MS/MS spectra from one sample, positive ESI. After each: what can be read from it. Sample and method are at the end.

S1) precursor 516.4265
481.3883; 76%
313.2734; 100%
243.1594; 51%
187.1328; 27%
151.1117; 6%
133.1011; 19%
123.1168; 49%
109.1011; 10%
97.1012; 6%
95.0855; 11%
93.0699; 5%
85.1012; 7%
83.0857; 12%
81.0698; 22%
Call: Best ion formula, uncertain: C29H58NO6+. Retention 8.2 min.
Fragment ions: 481.3883: C29H53O5+; 313.2734: C19H37O3+; 243.1594: C13H23O4+; 187.1328: C10H19O3+; 151.1117: C10H15O+; 133.1011: C10H13+; 123.1168: C9H15+; 109.1011: C8H13+; 97.1012: C7H13+; 95.0855: C7H11+; 93.0699: C7H9+; 85.1012: C6H13+; 83.0857: C6H11+; 81.0698: C6H9+

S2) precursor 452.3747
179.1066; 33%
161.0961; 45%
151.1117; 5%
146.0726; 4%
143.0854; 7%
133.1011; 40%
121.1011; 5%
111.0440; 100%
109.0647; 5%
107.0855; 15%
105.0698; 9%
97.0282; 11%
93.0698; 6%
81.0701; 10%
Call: Best ion formula, uncertain: C27H50NO4+. Confidence 0.59. Retention 8.4 min.
Fragment ions: 179.1066: C11H15O2+; 161.0961: C11H13O+; 151.1117: C10H15O+; 143.0854: C11H11+; 133.1011: C10H13+; 121.1011: C9H13+; 111.0440: C6H7O2+; 109.0647: C7H9O+; 107.0855: C8H11+; 105.0698: C8H9+; 97.0282: C5H5O2+; 93.0698: C7H9+; 81.0701: C6H9+

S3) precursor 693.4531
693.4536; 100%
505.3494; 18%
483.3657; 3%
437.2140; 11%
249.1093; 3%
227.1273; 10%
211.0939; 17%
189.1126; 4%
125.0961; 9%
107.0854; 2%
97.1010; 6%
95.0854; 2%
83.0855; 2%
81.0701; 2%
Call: Best ion formula, uncertain: C37H66NaO10+. Retention 8.1 min.
Fragment ions: 693.4536: C37H66NaO10+ (precursor); 505.3494: C28H50NaO6+; 483.3657: C26H52NaO6+; 437.2140: C21H34NaO8+; 249.1093: C12H18NaO4+; 227.1273: C12H19O4+; 211.0939: C9H16NaO4+; 189.1126: C9H17O4+; 125.0961: C8H13O+; 107.0854: C8H11+; 97.1010: C7H13+; 95.0854: C7H11+; 83.0855: C6H11+; 81.0701: C6H9+

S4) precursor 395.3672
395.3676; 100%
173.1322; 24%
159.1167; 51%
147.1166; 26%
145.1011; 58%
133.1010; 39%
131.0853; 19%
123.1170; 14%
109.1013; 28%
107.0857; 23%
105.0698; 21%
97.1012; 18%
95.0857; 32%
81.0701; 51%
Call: Best ion formula, uncertain: C29H47+. Class: Steroids and steroid derivatives. Confidence 0.88. Retention 8.3 min.
Candidates, with the chance of each: Ikshusterol, CCC(CCC(C)C1CCC2C3C(O)C=C4CC(O)CCC4(C)C3CCC12C)C(C)C as [M+H-2H2O]+ 0.19; Stigmast-4-ene-3,6-diol, CCC(CCC(C)C1CCC2C3CC(O)C4=CC(O)CCC4(C)C3CCC12C)C(C)C as [M+H-2H2O]+ 0.04; CCC(CCC(C)C1CCC2C3C=CC4=CC=CCC4(C)C3CCC12C)C(C)C as [M+H]+ 0.04; other 0.73
Fragment ions: 395.3676: C29H47+ (precursor); 173.1322: C13H17+; 159.1167: C12H15+; 147.1166: C11H15+; 145.1011: C11H13+; 133.1010: C10H13+; 131.0853: C10H11+; 123.1170: C9H15+; 109.1013: C8H13+; 107.0857: C8H11+; 105.0698: C8H9+; 97.1012: C7H13+; 95.0857: C7H11+; 81.0701: C6H9+

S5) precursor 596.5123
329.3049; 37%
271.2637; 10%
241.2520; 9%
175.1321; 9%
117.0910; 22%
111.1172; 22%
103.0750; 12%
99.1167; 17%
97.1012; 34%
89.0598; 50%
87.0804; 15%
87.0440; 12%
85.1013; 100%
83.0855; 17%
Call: Tentatively CCCCCCCCCCCCCCCOCC(C)OCC(C)OCC(C)OCCOCCOCCOCCO or a related isomer (C32H66O8, [M+NH4]+). Class: Organooxygen compounds. Confidence 0.51. Retention 8.2 min.
Fragment ions: 271.2637: C17H35O2+; 241.2520: C16H33O+; 175.1321: C9H19O3+; 117.0910: C6H13O2+; 111.1172: C8H15+; 103.0750: C5H11O2+; 99.1167: C7H15+; 97.1012: C7H13+; 87.0804: C5H11O+; 87.0440: C4H7O2+; 85.1013: C6H13+; 83.0855: C6H11+

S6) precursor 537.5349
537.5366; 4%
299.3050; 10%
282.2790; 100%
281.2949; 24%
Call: Likely N-[2-(hexadecanoylamino)ethyl]hexadecanamide, CCCCCCCCCCCCCCCC(=O)NCCNC(=O)CCCCCCCCCCCCCCC or a close isomer (C34H68N2O2, [M+H]+). Confidence 0.73. Retention 8.8 min.
Candidates for C34H68N2O2 [M+H]+, with the chance of each: N-[2-(hexadecanoylamino)ethyl]hexadecanamide, CCCCCCCCCCCCCCCC(=O)NCCNC(=O)CCCCCCCCCCCCCCC 0.73; 2-hexyl-N-[2-(2-hexyldecanoylamino)ethyl]decanamide, CCCCCCCCC(CCCCCC)C(=O)NCCNC(=O)C(CCCCCC)CCCCCCCC 0.04; other 0.23
Fragment ions: 537.5366: C34H69N2O2+ (precursor); 299.3050: C18H39N2O+; 282.2790: C18H36NO+; 281.2949: C18H37N2+

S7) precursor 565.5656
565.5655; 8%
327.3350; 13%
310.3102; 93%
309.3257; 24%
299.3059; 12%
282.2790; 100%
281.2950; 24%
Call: Likely N-[2-(hexadecanoylamino)ethyl]octadecanamide, CCCCCCCCCCCCCCCCCC(=O)NCCNC(=O)CCCCCCCCCCCCCCC or a close isomer (C36H72N2O2, [M+H]+). Class: Fatty Acyls. Confidence 0.73. Retention 8.7 min.
Candidates for C36H72N2O2 [M+H]+, with the chance of each: N-[2-(hexadecanoylamino)ethyl]octadecanamide, CCCCCCCCCCCCCCCCCC(=O)NCCNC(=O)CCCCCCCCCCCCCCC 0.73; other 0.27
Fragment ions: 565.5655: C36H73N2O2+ (precursor); 310.3102: C20H40NO+; 309.3257: C20H41N2+; 299.3059: C18H39N2O+; 282.2790: C18H36NO+; 281.2950: C18H37N2+

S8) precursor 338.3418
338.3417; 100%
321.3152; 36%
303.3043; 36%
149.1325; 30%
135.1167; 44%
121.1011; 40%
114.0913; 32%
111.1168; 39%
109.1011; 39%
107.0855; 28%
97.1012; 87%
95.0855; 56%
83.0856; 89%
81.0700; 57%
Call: Likely formula C22H43NO ([M+H]+, ion C22H44NO+). Class: Fatty Acyls. Confidence 0.98. Retention 8.3 min.
Fragment ions: 338.3417: C22H44NO+ (precursor); 321.3152: C22H41O+; 303.3043: C22H39+; 149.1325: C11H17+; 135.1167: C10H15+; 121.1011: C9H13+; 114.0913: C6H12NO+; 111.1168: C8H15+; 109.1011: C8H13+; 107.0855: C8H11+; 97.1012: C7H13+; 95.0855: C7H11+; 83.0856: C6H11+; 81.0700: C6H9+

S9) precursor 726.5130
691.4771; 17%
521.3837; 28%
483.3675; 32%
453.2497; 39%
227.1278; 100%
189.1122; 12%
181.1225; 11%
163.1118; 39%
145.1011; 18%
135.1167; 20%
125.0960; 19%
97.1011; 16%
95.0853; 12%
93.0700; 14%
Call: Likely formula C40H68O10 ([M+NH4]+, ion C40H72NO10+). Confidence 0.79. Retention 8.3 min.
Fragment ions: 691.4771: C40H67O9+; 521.3837: C31H53O6+; 483.3675: C28H51O6+; 453.2497: C24H37O8+; 227.1278: C12H19O4+; 189.1122: C9H17O4+; 181.1225: C11H17O2+; 163.1118: C11H15O+; 145.1011: C11H13+; 135.1167: C10H15+; 125.0960: C8H13O+; 97.1011: C7H13+; 95.0853: C7H11+; 93.0700: C7H9+

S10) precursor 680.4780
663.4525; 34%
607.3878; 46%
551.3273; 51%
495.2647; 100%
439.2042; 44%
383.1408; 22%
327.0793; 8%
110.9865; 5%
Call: Likely Tris(2,4-di-tert-butylphenyl)phosphate, CC(C)(C)c1ccc(OP(=O)(Oc2ccc(C(C)(C)C)cc2C(C)(C)C)Oc2ccc(C(C)(C)C)cc2C(C)(C)C)c(C(C)(C)C)c1 (C42H63O4P, [M+NH4]+). Class: Organic phosphoric acids and derivatives. Confidence 0.84. Retention 8.6 min.
Candidates for C42H63O4P [M+NH4]+, with the chance of each: Tris(2,4-di-tert-butylphenyl)phosphate, CC(C)(C)c1ccc(OP(=O)(Oc2ccc(C(C)(C)C)cc2C(C)(C)C)Oc2ccc(C(C)(C)C)cc2C(C)(C)C)c(C(C)(C)C)c1 0.84; other 0.16
Fragment ions: 663.4525: C42H64O4P+; 551.3273: C34H48O4P+; 495.2647: C30H40O4P+; 439.2042: C26H32O4P+; 383.1408: C22H24O4P+

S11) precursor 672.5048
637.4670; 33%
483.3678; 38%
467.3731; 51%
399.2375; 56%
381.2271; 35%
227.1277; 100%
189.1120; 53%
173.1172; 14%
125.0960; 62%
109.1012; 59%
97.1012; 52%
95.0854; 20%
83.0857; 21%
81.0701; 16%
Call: Best ion formula, uncertain: C37H70NO9+. Retention 8.4 min.
Fragment ions: 637.4670: C37H65O8+; 483.3678: C28H51O6+; 467.3731: C28H51O5+; 399.2375: C21H35O7+; 227.1277: C12H19O4+; 189.1120: C9H17O4+; 173.1172: C9H17O3+; 125.0960: C8H13O+; 109.1012: C8H13+; 97.1012: C7H13+; 95.0854: C7H11+; 83.0857: C6H11+; 81.0701: C6H9+

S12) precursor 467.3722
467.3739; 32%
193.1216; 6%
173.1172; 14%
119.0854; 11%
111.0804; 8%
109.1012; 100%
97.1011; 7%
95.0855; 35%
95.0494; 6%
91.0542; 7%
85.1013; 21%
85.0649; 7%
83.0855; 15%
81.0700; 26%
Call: Best ion formula, uncertain: C28H51O5+. Confidence 0.73. Retention 8.2 min.
Fragment ions: 467.3739: C28H51O5+ (precursor); 193.1216: C12H17O2+; 173.1172: C9H17O3+; 119.0854: C9H11+; 111.0804: C7H11O+; 109.1012: C8H13+; 97.1011: C7H13+; 95.0855: C7H11+; 95.0494: C6H7O+; 91.0542: C7H7+; 85.1013: C6H13+; 85.0649: C5H9O+; 83.0855: C6H11+; 81.0700: C6H9+

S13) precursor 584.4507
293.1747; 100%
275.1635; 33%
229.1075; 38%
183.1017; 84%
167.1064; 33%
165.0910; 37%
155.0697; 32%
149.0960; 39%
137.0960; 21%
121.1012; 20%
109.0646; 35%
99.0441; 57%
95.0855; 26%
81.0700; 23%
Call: Best ion formula, uncertain: C33H62NO7+. Confidence 0.56. Retention 8.3 min.
Fragment ions: 293.1747: C17H25O4+; 275.1635: C17H23O3+; 229.1075: C11H17O5+; 183.1017: C10H15O3+; 167.1064: C10H15O2+; 165.0910: C10H13O2+; 155.0697: C8H11O3+; 149.0960: C10H13O+; 137.0960: C9H13O+; 121.1012: C9H13+; 109.0646: C7H9O+; 99.0441: C5H7O2+; 95.0855: C7H11+; 81.0700: C6H9+

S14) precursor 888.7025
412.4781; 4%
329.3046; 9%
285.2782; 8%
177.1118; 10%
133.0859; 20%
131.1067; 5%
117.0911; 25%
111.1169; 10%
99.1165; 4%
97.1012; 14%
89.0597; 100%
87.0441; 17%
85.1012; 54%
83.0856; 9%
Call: Likely formula C46H94O14 ([M+NH4]+, ion C46H98NO14+). Confidence 0.76. Retention 8.3 min.
Fragment ions: 329.3046: C20H41O3+; 285.2782: C18H37O2+; 177.1118: C8H17O4+; 133.0859: C6H13O3+; 131.1067: C7H15O2+; 117.0911: C6H13O2+; 111.1169: C8H15+; 99.1165: C7H15+; 97.1012: C7H13+; 89.0597: C4H9O2+; 87.0441: C4H7O2+; 85.1012: C6H13+; 83.0856: C6H11+

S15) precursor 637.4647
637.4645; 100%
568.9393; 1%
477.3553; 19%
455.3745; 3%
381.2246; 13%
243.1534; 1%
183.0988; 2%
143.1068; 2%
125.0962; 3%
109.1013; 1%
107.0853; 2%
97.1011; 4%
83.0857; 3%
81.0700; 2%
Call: Best ion formula, uncertain: C35H66NaO8+. Retention 8.3 min.
Fragment ions: 637.4645: C35H66NaO8+ (precursor); 477.3553: C27H50NaO5+; 455.3745: C27H51O5+; 381.2246: C19H34NaO6+; 183.0988: C8H16NaO3+; 143.1068: C8H15O2+; 125.0962: C8H13O+; 109.1013: C8H13+; 107.0853: C8H11+; 97.1011: C7H13+; 83.0857: C6H11+; 81.0700: C6H9+

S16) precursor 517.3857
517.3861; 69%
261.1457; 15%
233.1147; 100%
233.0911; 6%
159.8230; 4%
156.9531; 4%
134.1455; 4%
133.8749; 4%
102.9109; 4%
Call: Likely formula C30H54O5 ([M+Na]+, ion C30H54NaO5+). This ion alone may not settle the call. Confidence 0.72. Retention 8.6 min.
Fragment ions: 517.3861: C30H54NaO5+ (precursor); 261.1457: C14H22NaO3+; 233.1147: C12H18NaO3+

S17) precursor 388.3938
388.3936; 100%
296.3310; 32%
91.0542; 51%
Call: Tentatively N-Benzyldimethylstearyl ammonium, CCCCCCCCCCCCCCCCCC[N+](C)(C)Cc1ccccc1 or a related isomer (C27H50N, [M]+). Class: Benzene and substituted derivatives. Confidence 0.66. Retention 8.3 min.
Candidates for C27H50N [M]+, with the chance of each: N-Benzyldimethylstearyl ammonium, CCCCCCCCCCCCCCCCCC[N+](C)(C)Cc1ccccc1 0.66; other 0.34
Fragment ions: 388.3936: C27H50N+ (precursor); 296.3310: C20H42N+; 91.0542: C7H7+

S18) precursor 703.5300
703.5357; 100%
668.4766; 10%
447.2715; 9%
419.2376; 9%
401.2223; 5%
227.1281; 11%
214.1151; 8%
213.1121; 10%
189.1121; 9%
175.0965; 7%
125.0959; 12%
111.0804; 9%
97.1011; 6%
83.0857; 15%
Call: Best ion formula, uncertain: C37H76NaO10+. This ion alone may not settle the call. Confidence 0.70. Retention 8.3 min.
Fragment ions: 703.5357: C37H76NaO10+ (precursor); 227.1281: C12H19O4+; 213.1121: C11H17O4+; 189.1121: C9H17O4+; 175.0965: C8H15O4+; 125.0959: C8H13O+; 111.0804: C7H11O+; 97.1011: C7H13+; 83.0857: C6H11+

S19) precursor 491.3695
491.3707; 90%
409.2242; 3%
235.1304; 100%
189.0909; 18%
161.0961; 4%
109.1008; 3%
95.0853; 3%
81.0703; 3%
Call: Best ion formula, uncertain: C28H52NaO5+. A better scan would help confirm this. Confidence 0.72. Retention 8.2 min.
Fragment ions: 491.3707: C28H52NaO5+ (precursor); 235.1304: C12H20NaO3+; 189.0909: C12H13O2+

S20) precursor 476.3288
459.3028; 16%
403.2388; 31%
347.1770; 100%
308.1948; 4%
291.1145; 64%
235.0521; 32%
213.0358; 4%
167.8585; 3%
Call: [M+NH4]+ of C28H43O3P; best candidate, uncertain: bis(2,4-ditert-butylphenyl) hydrogen phosphite, CC(C)(C)c1ccc(OP(O)Oc2ccc(C(C)(C)C)cc2C(C)(C)C)c(C(C)(C)C)c1. Class: Benzene and substituted derivatives. Confidence 0.57. Retention 8.4 min.
Candidates for C28H43O3P [M+NH4]+, with the chance of each: bis(2,4-ditert-butylphenyl) hydrogen phosphite, CC(C)(C)c1ccc(OP(O)Oc2ccc(C(C)(C)C)cc2C(C)(C)C)c(C(C)(C)C)c1 0.57; other 0.43
Fragment ions: 459.3028: C28H44O3P+; 403.2388: C24H36O3P+; 347.1770: C20H28O3P+; 291.1145: C16H20O3P+; 235.0521: C12H12O3P+

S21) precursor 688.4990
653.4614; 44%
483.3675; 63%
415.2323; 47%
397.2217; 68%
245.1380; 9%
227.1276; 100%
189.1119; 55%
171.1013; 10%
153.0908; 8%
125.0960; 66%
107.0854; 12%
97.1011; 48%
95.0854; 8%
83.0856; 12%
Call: Best ion formula, uncertain: C37H70NO10+. Retention 8.1 min.
Fragment ions: 653.4614: C37H65O9+; 483.3675: C28H51O6+; 415.2323: C21H35O8+; 245.1380: C12H21O5+; 227.1276: C12H19O4+; 189.1119: C9H17O4+; 171.1013: C9H15O3+; 153.0908: C9H13O2+; 125.0960: C8H13O+; 107.0854: C8H11+; 97.1011: C7H13+; 95.0854: C7H11+; 83.0856: C6H11+

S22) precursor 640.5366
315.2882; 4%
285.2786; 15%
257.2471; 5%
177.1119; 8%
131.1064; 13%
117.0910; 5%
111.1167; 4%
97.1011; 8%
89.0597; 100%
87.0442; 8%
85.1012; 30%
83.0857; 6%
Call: Likely formula C34H70O9 ([M+NH4]+, ion C34H74NO9+). Class: Organooxygen compounds. Confidence 0.96. Retention 8.1 min.
Candidates for C34H70O9 [M+NH4]+, with the chance of each: CCCCCCCCCCCCOCC(C)OCC(C)OCC(C)OCC(C)OCC(C)OCC(C)OCCOCCO 0.10; other 0.90
Fragment ions: 315.2882: C19H39O3+; 285.2786: C18H37O2+; 257.2471: C16H33O2+; 131.1064: C7H15O2+; 117.0910: C6H13O2+; 97.1011: C7H13+; 87.0442: C4H7O2+; 85.1012: C6H13+; 83.0857: C6H11+

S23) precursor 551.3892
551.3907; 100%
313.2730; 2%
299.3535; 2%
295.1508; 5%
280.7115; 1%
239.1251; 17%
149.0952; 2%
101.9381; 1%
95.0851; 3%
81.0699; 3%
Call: Best ion formula, uncertain: C30H56NaO7+. Retention 8.4 min.
Fragment ions: 551.3907: C30H56NaO7+ (precursor); 313.2730: C19H37O3+; 295.1508: C14H24NaO5+; 239.1251: C11H20NaO4+; 149.0952: C10H13O+; 95.0851: C7H11+; 81.0699: C6H9+

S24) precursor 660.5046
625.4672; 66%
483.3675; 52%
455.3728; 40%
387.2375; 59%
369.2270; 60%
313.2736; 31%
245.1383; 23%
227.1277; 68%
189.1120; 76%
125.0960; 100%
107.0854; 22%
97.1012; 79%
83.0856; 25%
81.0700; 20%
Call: Best ion formula, uncertain: C36H70NO9+. Retention 8.2 min.
Fragment ions: 625.4672: C36H65O8+; 483.3675: C28H51O6+; 455.3728: C27H51O5+; 387.2375: C20H35O7+; 313.2736: C19H37O3+; 245.1383: C12H21O5+; 227.1277: C12H19O4+; 189.1120: C9H17O4+; 125.0960: C8H13O+; 107.0854: C8H11+; 97.1012: C7H13+; 83.0856: C6H11+; 81.0700: C6H9+

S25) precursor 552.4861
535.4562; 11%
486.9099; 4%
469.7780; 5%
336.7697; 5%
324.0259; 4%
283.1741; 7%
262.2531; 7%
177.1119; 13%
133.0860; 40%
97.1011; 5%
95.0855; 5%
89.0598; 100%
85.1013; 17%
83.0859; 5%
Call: Tentatively CCCCCCCCCCCCCCCCCCOCCOCCOCCOCCOCCOCCO or a related isomer (C30H62O7, [M+NH4]+). Class: Organooxygen compounds. Confidence 0.62. Retention 8.4 min.
Candidates for C30H62O7 [M+NH4]+, with the chance of each: CCCCCCCCCCCCCCCCCCOCCOCCOCCOCCOCCOCCO 0.62; other 0.38
Fragment ions: 535.4562: C30H63O7+; 283.1741: C12H27O7+; 262.2531: C18H32N+; 97.1011: C7H13+; 95.0855: C7H11+; 85.1013: C6H13+; 83.0859: C6H11+

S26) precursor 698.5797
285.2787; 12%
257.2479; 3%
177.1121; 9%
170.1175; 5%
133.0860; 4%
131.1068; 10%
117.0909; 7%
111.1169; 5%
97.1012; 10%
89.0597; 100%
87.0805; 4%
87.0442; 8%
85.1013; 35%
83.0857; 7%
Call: Likely formula C37H76O10 ([M+NH4]+, ion C37H80NO10+). Class: Organooxygen compounds. Confidence 0.81. Retention 8.3 min.
Candidates for C37H76O10 [M+NH4]+, with the chance of each: CCCCCCCCCCCCCCOCC(C)OCC(C)OCC(C)OCC(C)OCC(C)OCCOCCOCCOCCO 0.10; other 0.90
Fragment ions: 285.2787: C18H37O2+; 170.1175: C9H16NO2+; 131.1068: C7H15O2+; 117.0909: C6H13O2+; 111.1169: C8H15+; 97.1012: C7H13+; 87.0442: C4H7O2+; 85.1013: C6H13+; 83.0857: C6H11+

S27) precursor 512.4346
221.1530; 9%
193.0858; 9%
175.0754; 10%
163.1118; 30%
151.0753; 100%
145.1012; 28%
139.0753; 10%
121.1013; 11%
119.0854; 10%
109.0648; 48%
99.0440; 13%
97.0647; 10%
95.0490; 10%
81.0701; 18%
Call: By mass alone: 163.1118 C11H15O+, 145.1012 C11H13+, 121.1013 C9H13+, 119.0854 C9H11+, 109.0648 C7H9O+, 99.0440 C5H7O2+, 97.0647 C6H9O+, 95.0490 C6H7O+, 81.0701 C6H9+. Formula: undetermined. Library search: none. Retention 8.3 min.

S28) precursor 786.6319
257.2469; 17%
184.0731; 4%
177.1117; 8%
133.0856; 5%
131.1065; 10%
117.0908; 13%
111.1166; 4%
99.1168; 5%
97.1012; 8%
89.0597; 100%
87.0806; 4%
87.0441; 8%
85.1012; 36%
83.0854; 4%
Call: Tentatively CCCCCCCCCCCCCCOCC(C)OCC(C)OCC(C)OCC(C)OCC(C)OCCOCCOCCOCCOCCOCCO or a related isomer (C41H84O12, [M+NH4]+). Class: Organooxygen compounds. Confidence 0.51. Retention 8.2 min.
Candidates for C41H84O12 [M+NH4]+, with the chance of each: CCCCCCCCCCCCCCOCC(C)OCC(C)OCC(C)OCC(C)OCC(C)OCCOCCOCCOCCOCCOCCO 0.12; other 0.88
Fragment ions: 257.2469: C16H33O2+; 131.1065: C7H15O2+; 117.0908: C6H13O2+; 99.1168: C7H15+; 97.1012: C7H13+; 87.0441: C4H7O2+; 85.1012: C6H13+

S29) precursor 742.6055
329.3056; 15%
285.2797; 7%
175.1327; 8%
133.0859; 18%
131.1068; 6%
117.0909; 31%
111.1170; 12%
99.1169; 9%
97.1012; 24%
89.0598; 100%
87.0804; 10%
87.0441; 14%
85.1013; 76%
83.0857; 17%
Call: Likely formula C39H80O11 ([M+NH4]+, ion C39H84NO11+). Class: Organooxygen compounds. Confidence 0.87. Retention 8.2 min.
Fragment ions: 329.3056: C20H41O3+; 285.2797: C18H37O2+; 175.1327: C9H19O3+; 131.1068: C7H15O2+; 117.0909: C6H13O2+; 111.1170: C8H15+; 99.1169: C7H15+; 97.1012: C7H13+; 87.0804: C5H11O+; 87.0441: C4H7O2+; 85.1013: C6H13+; 83.0857: C6H11+

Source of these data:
Source given for the study: Homo sapiens
Mass spectrometer: Q Exactive
Setting: house
Extract: ethanol
Material: surface swab
Dataset: Homechem LCMS data
Keywords: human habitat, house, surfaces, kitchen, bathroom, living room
